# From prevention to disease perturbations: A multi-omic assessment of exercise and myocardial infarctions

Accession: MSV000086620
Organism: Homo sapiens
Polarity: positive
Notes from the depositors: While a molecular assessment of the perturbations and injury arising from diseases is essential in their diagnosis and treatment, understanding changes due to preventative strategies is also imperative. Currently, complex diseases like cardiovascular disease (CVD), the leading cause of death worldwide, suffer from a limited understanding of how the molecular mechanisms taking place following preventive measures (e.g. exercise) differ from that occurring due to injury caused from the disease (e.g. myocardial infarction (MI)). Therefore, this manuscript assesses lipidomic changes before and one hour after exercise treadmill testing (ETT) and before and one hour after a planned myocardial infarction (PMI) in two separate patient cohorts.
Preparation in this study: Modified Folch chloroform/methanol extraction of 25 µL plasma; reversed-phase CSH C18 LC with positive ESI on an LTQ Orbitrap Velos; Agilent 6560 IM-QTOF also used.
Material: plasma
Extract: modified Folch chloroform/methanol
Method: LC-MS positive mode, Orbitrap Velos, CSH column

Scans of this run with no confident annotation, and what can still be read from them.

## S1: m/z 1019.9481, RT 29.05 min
mz=95.085 int=7 C7H11+
mz=109.101 int=6 C8H13+
mz=135.117 int=6 C10H15+
mz=147.117 int=6 C11H15+
mz=149.132 int=6 C11H17+
mz=161.132 int=6 C12H17+
mz=369.352 int=14 C27H45+
mz=689.623 int=6 C48H81O2+
mz=737.697 int=11 C54H89+
mz=1019.950 int=100 C72H123O2+ (precursor)
Likely formula C72H122O2 ([M+H]+, ion C72H123O2+). This scan alone may not settle the call. (p = 0.71).
Structure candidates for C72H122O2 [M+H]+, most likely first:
0.25 CC(C)CCCC(C)C1CCC2C3CC=C4CC(CCCCCCCCC=CCCCCCCCC(=O)OC5CCC6(C)C(=CCC7C6CCC6(C)C(C(C)CCCC(C)C)CCC76)C5)CCC4(C)C3CCC12C
0.75 not listed

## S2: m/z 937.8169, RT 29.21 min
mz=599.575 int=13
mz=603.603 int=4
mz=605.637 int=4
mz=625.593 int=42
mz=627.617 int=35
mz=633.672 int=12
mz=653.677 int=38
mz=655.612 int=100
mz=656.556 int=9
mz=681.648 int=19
The ion is C59H110NaO6+. This scan alone may not settle the call.

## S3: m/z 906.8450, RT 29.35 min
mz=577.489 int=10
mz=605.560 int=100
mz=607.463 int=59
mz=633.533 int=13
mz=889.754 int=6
Ion formula probably C57H112NO6+. This scan alone may not settle the call.

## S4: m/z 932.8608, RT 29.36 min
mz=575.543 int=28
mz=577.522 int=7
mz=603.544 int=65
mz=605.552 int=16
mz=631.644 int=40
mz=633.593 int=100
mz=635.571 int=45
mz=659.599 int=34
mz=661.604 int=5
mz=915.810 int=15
The ion is C59H114NO6+.

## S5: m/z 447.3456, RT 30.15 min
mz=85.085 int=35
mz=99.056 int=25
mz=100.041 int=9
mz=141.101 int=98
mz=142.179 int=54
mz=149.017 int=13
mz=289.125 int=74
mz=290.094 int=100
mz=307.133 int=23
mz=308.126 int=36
Ion formula probably C28H47O4+. This scan alone may not settle the call. Much of the strong signal is not assigned to this ion.

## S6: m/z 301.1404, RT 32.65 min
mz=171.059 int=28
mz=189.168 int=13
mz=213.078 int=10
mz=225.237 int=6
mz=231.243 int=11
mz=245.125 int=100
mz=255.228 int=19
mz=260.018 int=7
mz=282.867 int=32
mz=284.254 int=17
Ion formula probably C16H22NaO4+. This scan alone may not settle the call.

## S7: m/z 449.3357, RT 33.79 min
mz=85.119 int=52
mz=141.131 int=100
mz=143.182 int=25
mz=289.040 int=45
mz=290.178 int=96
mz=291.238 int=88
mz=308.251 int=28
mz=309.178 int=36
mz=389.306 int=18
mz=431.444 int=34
Ion formula probably C26H45N2O4+. This scan alone may not settle the call.

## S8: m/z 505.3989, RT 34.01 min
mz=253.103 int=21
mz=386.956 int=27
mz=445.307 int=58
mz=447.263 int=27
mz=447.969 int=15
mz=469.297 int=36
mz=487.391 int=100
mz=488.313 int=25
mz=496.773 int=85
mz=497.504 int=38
Ion formula probably C30H53N2O4+. Much of the strong signal is not assigned to this ion.
